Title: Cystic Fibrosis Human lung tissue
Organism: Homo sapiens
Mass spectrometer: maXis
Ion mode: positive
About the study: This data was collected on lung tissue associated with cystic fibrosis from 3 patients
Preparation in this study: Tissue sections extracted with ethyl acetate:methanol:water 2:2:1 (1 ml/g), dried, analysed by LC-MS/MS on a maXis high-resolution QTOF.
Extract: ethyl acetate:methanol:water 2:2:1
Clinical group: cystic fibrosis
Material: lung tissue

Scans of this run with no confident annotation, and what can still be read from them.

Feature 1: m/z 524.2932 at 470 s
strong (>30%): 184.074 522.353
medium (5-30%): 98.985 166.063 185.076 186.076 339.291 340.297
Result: Likely formula C24H46NO9P ([M+H]+, ion C24H47NO9P+). Estimated probability 0.94.
Peak formulas, by exact mass: 339.291 C21H39O3+ | 166.063 C5H13NO3P+ | 98.985 H4O4P+

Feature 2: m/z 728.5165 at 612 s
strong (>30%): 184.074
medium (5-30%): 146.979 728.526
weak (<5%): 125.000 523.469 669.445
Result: Best ion formula, uncertain: C38H76NNaO8P+. Likely class: Glycerophospholipids. Estimated probability 0.87.
Peak formulas, by exact mass: 728.526 C38H76NNaO8P+ precursor | 669.445 C35H67NaO8P+ (C3H9N lost)

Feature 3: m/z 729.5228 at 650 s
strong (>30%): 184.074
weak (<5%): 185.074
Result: A weak lead: PC 32:3, C40H74NO8P, [M+H]+. The selected precursor is its M+1 isotope peak. Estimated probability 0.54.

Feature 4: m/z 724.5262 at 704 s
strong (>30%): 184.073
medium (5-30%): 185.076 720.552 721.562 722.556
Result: Best ion formula, uncertain: C41H75NO7P+. Estimated probability 0.82.

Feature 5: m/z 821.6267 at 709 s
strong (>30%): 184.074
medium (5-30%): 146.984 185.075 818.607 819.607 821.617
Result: Probably PC O-40:6, C48H86NO7P, as [M+H]+. The selected precursor is its M+1 isotope peak. Estimated probability 0.79.
